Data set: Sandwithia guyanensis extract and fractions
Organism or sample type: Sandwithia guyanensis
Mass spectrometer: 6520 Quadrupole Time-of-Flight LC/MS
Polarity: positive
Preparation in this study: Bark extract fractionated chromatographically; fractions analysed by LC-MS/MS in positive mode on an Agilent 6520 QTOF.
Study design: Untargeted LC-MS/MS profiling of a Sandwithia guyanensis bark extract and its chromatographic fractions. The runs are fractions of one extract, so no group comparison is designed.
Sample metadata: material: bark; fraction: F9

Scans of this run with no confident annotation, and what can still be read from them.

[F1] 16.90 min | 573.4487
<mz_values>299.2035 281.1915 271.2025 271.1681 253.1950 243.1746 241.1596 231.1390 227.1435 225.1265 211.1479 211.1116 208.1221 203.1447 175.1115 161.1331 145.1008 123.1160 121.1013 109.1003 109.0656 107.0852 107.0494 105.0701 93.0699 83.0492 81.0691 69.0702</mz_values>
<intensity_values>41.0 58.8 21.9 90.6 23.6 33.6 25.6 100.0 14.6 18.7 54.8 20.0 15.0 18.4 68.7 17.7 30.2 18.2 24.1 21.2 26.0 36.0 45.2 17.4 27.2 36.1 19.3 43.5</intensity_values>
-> Tentative composition C36H61O5+. Confidence 0.81.
Peak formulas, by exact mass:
  69.0702: C5H9+
  81.0691: C6H9+
  83.0492: C5H7O+
  93.0699: C7H9+
  105.0701: C8H9+
  107.0494: C7H7O+
  107.0852: C8H11+
  109.0656: C7H9O+
  109.1003: C8H13+
  121.1013: C9H13+
  123.1160: C9H15+
  145.1008: C11H13+
  161.1331: C12H17+
  175.1115: C12H15O+
  211.1116: C15H15O+
  211.1479: C16H19+
  225.1265: C16H17O+
  227.1435: C16H19O+
  231.1390: C15H19O2+
  241.1596: C17H21O+
  243.1746: C17H23O+
  253.1950: C19H25+
  271.1681: C18H23O2+

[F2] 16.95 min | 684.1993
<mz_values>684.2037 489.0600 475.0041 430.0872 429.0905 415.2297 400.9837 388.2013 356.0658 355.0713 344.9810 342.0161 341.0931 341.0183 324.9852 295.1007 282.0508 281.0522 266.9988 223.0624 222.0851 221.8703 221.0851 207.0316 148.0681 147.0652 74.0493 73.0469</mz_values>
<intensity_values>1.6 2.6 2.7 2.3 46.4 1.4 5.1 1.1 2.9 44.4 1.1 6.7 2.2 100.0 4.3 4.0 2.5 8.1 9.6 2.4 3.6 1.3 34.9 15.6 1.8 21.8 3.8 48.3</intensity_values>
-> Likely siloxane background ion. Confidence 0.95.

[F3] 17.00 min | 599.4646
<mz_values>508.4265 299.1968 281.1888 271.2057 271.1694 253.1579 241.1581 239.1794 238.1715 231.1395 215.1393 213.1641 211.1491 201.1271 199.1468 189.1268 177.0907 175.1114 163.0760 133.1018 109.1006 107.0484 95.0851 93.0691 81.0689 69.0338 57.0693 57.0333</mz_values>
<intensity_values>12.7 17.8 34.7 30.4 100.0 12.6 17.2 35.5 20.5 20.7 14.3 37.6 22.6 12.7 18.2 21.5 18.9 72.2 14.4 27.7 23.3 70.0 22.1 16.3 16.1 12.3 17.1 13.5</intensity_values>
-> Tentative composition C38H63O5+. Confidence 0.64.
Peak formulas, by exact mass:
  57.0333: C3H5O+
  57.0693: C4H9+
  69.0338: C4H5O+
  81.0689: C6H9+
  93.0691: C7H9+
  95.0851: C7H11+
  107.0484: C7H7O+
  109.1006: C8H13+
  133.1018: C10H13+
  163.0760: C10H11O2+
  175.1114: C12H15O+
  177.0907: C11H13O2+
  189.1268: C13H17O+
  201.1271: C14H17O+
  211.1491: C16H19+
  213.1641: C16H21+
  238.1715: C18H22+•
  239.1794: C18H23+
  241.1581: C17H21O+
  253.1579: C18H21O+
  271.1694: C18H23O2+
  271.2057: C19H27O+
  281.1888: C20H25O+
  508.4265: C35H56O2+•
